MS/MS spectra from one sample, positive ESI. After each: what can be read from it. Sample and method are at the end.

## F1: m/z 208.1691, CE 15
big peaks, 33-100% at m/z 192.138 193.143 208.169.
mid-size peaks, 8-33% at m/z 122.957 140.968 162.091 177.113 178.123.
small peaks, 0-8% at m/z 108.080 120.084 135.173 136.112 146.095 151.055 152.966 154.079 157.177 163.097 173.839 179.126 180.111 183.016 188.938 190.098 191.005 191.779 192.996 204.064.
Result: Best ion formula, uncertain: C13H22NO+. Retention 613 s.

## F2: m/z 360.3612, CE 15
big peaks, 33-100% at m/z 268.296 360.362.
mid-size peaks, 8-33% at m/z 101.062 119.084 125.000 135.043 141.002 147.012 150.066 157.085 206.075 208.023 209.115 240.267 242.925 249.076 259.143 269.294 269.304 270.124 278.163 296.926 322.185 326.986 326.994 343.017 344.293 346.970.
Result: Best ion formula, uncertain: C25H46N+. Some main peaks are unassigned, so the spectrum may be mixed. Retention 615 s.

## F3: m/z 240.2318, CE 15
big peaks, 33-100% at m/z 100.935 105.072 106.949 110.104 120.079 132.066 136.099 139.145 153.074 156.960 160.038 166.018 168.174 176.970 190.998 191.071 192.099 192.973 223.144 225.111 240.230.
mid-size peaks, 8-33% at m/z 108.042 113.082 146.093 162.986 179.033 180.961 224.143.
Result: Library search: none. No confident formula. Small ions: 168.174 C11H22N+. The spectrum may be mixed. Retention 615 s.

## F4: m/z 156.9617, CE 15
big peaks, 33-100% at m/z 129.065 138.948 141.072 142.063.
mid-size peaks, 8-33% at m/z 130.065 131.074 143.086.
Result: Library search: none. No confident formula. Retention 620 s.

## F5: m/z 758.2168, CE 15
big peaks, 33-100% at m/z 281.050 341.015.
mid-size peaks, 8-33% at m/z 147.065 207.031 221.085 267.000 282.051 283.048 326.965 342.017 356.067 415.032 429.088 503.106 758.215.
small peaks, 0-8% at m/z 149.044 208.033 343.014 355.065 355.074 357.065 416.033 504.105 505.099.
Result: Likely siloxane background ion. (p = 0.95). Retention 621 s.

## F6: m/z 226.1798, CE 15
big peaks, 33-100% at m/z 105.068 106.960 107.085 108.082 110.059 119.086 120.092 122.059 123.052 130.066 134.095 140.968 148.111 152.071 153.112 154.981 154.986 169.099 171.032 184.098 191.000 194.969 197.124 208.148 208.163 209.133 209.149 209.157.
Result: Best ion formula, uncertain: C13H24NO2+. Some main peaks are unassigned, so the spectrum may be mixed. Retention 623 s.

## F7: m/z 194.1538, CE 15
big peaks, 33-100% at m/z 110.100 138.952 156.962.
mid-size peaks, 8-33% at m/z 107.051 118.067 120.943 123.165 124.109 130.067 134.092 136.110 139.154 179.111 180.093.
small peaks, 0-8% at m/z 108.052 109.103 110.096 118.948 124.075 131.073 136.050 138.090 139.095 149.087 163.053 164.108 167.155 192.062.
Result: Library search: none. No confident formula. Small ions: 164.108 C10H14NO+, 109.103 C8H13+. Retention 634 s.

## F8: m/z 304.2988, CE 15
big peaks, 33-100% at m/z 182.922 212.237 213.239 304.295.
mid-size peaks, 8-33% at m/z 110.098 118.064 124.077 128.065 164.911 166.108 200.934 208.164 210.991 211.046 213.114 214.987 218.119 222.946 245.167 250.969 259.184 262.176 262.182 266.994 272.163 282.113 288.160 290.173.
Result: Tentatively Benzododecinium, CCCCCCCCCCCC[N+](C)(C)Cc1ccccc1 or a related isomer (C21H38N, [M]+). Some main peaks are unassigned, so the spectrum may be mixed. Retention 642 s.

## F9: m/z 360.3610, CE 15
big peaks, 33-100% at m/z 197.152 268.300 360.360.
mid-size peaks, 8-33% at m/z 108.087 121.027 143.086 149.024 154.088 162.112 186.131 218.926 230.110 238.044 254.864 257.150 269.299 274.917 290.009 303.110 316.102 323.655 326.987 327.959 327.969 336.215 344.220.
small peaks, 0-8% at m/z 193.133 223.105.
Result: Best ion formula, uncertain: C25H46N+. Some main peaks are unassigned, so the spectrum may be mixed. Retention 648 s.

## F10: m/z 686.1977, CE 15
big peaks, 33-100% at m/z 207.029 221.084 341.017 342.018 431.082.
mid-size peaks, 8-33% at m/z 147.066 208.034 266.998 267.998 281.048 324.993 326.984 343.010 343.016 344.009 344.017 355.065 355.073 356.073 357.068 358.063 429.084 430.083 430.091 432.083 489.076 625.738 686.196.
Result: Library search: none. Ranked ion formulas (unconfirmed): C33H37NO13P+ (score 0.26, explains 96%). Retention 650 s.

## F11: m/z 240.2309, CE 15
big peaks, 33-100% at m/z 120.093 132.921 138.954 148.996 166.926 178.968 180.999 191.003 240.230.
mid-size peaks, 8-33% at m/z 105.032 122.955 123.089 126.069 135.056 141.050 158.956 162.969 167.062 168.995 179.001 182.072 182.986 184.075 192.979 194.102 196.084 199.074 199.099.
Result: Best ion formula, uncertain: C15H30NO+. A better scan would help confirm this. Some main peaks are unassigned, so the spectrum may be mixed. Retention 655 s.

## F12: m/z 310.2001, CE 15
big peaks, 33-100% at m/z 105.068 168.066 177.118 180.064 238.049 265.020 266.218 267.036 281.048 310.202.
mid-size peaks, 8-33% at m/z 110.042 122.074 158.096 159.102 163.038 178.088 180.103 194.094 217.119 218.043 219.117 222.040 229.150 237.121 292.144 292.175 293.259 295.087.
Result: Best ion formula, uncertain: C17H28NO4+. Some main peaks are unassigned, so the spectrum may be mixed. The spectrum may be mixed. Retention 660 s.

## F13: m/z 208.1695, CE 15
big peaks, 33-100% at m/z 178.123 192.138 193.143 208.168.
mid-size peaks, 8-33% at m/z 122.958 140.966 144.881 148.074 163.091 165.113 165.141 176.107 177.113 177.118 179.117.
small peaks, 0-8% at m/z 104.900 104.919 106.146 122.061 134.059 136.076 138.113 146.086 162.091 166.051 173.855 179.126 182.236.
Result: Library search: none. No confident formula. Small ions: 122.061 C7H8NO+. Retention 661 s.

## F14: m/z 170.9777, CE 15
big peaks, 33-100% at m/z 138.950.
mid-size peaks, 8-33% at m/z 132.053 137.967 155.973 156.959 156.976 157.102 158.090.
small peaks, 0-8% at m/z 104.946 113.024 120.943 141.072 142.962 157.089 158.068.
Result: Likely inorganic or metal-containing ion. A better scan would help confirm this. (p = 0.78). Retention 663 s.

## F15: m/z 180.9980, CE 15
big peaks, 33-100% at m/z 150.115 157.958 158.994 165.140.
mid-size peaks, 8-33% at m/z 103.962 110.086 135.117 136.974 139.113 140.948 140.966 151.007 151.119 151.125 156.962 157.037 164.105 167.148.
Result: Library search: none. No confident formula. The spectrum may be mixed. Retention 664 s.

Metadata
Instrument: Waters SYNAPT G2-S
